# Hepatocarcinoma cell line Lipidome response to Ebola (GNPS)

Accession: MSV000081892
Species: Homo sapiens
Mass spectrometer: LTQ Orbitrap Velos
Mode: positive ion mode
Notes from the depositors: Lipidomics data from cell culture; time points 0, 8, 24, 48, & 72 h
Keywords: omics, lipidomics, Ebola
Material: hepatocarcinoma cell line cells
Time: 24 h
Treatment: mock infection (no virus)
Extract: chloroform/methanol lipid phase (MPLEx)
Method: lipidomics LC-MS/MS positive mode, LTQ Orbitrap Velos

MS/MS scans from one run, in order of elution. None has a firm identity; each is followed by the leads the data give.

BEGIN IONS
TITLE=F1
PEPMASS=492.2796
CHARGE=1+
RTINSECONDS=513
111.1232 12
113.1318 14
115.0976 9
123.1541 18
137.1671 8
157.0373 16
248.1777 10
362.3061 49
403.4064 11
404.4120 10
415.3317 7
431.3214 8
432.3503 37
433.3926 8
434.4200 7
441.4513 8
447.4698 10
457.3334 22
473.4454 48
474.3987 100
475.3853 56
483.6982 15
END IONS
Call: Ion formula C23H42NO10+; adduct and structure open. This scan alone may not settle the call. Much of the strong signal is not assigned to this ion.

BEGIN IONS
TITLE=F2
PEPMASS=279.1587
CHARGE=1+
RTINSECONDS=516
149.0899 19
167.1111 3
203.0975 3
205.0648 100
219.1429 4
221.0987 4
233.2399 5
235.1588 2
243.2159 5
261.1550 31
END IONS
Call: Ion formula C16H23O4+; adduct and structure open. This scan alone may not settle the call. Much of the strong signal is not assigned to this ion.

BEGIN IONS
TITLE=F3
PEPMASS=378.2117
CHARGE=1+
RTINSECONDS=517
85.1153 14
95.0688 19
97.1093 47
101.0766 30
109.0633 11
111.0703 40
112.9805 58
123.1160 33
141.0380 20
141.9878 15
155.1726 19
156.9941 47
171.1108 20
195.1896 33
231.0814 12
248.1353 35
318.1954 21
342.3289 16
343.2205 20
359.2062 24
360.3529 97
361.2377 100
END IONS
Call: Not annotated.

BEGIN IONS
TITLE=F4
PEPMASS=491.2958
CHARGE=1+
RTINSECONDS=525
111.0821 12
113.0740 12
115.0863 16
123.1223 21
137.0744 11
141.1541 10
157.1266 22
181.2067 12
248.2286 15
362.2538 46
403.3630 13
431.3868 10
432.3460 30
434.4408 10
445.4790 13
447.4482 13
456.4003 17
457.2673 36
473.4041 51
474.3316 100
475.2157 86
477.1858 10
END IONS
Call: Losses from the precursor: C5H7NO3 to 362.2538. Low-mass fragments fit 115.0863 C5H11N2O+.

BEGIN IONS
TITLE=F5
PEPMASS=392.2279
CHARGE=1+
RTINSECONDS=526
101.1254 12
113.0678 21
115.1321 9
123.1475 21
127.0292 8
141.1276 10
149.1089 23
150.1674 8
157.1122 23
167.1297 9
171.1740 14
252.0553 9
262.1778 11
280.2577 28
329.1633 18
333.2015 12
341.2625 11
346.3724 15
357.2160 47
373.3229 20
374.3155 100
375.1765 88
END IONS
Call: Tentative composition C18H34NO8+. This scan alone may not settle the call. Much of the strong signal is not assigned to this ion.

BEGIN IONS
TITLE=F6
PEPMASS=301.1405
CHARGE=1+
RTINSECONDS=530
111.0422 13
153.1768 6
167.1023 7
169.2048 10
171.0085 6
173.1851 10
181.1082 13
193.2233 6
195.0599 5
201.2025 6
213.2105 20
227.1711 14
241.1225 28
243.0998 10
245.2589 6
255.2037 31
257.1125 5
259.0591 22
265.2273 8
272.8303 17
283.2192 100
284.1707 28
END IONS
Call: Tentative composition C16H22NaO4+. Much of the strong signal is not assigned to this ion.

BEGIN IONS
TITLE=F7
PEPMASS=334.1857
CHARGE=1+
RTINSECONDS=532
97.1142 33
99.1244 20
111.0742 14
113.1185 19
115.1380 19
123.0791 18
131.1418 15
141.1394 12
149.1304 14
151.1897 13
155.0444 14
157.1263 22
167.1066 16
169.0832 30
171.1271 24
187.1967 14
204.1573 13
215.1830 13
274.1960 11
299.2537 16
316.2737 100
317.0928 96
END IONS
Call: Low-mass fragments fit 155.0444 C6H7N2O3+, 141.1394 C8H17N2+.

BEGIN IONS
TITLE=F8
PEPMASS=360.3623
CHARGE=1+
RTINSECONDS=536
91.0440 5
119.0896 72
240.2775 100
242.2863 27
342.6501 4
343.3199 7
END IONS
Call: Tentative composition C25H46N+. This scan alone may not settle the call. Much of the strong signal is not assigned to this ion.

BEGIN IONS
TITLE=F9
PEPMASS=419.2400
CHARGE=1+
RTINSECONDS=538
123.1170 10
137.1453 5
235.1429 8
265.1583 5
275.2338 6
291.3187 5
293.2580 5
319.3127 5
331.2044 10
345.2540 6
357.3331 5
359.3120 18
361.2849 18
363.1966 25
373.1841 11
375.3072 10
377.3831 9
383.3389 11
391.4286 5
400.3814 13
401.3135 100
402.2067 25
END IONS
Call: Tentative composition C22H36NaO6+. This scan alone may not settle the call. Much of the strong signal is not assigned to this ion.

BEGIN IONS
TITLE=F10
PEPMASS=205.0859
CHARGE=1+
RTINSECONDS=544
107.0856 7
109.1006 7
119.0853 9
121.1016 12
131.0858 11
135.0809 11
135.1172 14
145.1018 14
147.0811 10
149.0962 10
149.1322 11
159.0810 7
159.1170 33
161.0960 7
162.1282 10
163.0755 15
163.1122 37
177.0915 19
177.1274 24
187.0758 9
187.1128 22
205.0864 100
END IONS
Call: Tentative composition C12H13O3+. This scan alone may not settle the call.

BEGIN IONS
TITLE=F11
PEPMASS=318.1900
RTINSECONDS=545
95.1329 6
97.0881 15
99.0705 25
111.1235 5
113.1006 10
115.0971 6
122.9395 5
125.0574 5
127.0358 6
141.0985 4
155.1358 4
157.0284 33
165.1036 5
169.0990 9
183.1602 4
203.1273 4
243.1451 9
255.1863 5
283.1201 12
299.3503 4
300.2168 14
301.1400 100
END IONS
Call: Ion formula C15H28NO6+; adduct and structure open. This scan alone may not settle the call. Much of the strong signal is not assigned to this ion.

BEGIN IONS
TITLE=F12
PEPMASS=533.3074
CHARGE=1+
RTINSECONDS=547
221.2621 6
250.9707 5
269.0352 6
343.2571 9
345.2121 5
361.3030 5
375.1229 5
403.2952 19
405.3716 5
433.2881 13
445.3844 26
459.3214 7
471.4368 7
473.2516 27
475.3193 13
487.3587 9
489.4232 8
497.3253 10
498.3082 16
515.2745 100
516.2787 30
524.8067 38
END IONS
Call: Tentative composition C30H45O8+. This scan alone may not settle the call. Much of the strong signal is not assigned to this ion.

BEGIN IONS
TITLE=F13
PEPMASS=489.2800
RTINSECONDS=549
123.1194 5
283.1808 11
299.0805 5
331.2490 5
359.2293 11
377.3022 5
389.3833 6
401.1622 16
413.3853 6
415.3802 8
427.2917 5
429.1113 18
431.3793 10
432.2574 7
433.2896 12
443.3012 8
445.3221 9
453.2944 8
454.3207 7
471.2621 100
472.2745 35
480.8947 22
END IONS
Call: Tentative composition C26H42NaO7+. This scan alone may not settle the call.

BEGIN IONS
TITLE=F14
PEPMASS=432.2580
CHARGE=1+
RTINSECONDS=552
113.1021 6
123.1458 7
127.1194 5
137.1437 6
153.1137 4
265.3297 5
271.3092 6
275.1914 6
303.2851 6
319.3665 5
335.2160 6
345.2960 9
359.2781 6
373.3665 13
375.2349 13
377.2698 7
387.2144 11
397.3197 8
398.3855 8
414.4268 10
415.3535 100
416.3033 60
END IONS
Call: Tentative composition C21H38NO8+. This scan alone may not settle the call. Much of the strong signal is not assigned to this ion.

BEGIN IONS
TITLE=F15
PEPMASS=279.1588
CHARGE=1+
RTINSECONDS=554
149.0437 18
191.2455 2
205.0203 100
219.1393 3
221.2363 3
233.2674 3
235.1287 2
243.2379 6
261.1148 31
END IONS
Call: Ion formula C16H23O4+; adduct and structure open. This scan alone may not settle the call. Much of the strong signal is not assigned to this ion.

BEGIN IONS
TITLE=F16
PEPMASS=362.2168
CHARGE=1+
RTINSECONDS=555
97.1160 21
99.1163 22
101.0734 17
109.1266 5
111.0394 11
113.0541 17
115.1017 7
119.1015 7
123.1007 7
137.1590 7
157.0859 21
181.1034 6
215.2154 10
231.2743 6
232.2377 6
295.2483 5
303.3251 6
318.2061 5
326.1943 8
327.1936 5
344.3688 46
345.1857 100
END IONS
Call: Low-mass fragments fit 157.0859 C8H13O3+, 99.1163 C7H15+.

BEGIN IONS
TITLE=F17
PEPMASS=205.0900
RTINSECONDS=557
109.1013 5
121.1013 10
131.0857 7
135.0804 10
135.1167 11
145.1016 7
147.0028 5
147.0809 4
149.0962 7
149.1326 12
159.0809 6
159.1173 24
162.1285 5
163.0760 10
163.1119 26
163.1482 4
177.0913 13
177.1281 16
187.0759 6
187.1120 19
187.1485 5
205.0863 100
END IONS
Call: Low-mass fragments fit 109.1013 C8H13+.

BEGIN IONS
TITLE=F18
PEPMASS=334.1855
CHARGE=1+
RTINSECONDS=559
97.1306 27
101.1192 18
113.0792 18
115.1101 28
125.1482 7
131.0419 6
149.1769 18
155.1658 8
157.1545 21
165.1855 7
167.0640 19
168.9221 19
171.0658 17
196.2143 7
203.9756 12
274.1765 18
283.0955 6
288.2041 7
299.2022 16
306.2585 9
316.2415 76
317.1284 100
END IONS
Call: Ion formula C15H28NO7+; adduct and structure open. This scan alone may not settle the call. Much of the strong signal is not assigned to this ion.

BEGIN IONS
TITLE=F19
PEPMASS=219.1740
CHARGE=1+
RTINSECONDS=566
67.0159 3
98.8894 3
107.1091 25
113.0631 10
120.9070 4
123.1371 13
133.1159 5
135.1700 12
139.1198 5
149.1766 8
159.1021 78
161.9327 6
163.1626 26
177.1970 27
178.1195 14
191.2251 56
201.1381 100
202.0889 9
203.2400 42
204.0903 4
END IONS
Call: Tentative composition C15H23O+. This scan alone may not settle the call. Much of the strong signal is not assigned to this ion.

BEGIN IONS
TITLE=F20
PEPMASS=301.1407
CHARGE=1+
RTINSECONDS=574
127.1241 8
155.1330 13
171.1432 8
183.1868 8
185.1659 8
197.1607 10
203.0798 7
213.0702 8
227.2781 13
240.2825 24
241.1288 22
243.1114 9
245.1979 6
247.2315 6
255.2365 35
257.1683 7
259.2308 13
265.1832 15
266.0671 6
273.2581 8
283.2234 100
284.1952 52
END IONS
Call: Tentative composition C16H22NaO4+. This scan alone may not settle the call. Much of the strong signal is not assigned to this ion.

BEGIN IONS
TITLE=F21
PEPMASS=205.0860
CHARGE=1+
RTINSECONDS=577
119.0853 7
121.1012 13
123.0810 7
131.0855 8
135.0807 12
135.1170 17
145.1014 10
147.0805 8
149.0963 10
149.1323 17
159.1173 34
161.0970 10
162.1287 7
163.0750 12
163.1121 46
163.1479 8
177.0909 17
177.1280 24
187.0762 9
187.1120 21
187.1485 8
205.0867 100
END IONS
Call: Tentative composition C12H13O3+. This scan alone may not settle the call.

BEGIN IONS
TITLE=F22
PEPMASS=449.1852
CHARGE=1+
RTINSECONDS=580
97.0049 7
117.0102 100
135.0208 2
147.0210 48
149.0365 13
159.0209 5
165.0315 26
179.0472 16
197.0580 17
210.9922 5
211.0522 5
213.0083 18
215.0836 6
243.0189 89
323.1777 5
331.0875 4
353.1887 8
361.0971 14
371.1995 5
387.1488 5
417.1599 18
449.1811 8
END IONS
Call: Tentative composition C20H35O7P2+. Estimated probability 0.58.
Peaks: 97.0049: CH6O3P+; 147.0210: C5H8O3P+; 149.0365: C5H10O3P+; 159.0209: C6H8O3P+; 165.0315: C5H10O4P+; 179.0472: C6H12O4P+; 210.9922: C5H9O5P2+; 211.0522: C10H12O3P+; 213.0083: C5H11O5P2+; 215.0836: C10H16O3P+; 243.0189: C6H13O6P2+; 323.1777: C18H28O3P+ (loss of C2H7O4P); 353.1887: C19H30O4P+ (loss of CH5O3P); 361.0971: C15H23O6P2+ (loss of C5H12O); 387.1488: C18H29O5P2+ (loss of C2H6O2); 417.1599: C19H31O6P2+ (loss of CH4O); 449.1811: C20H35O7P2+ precursor
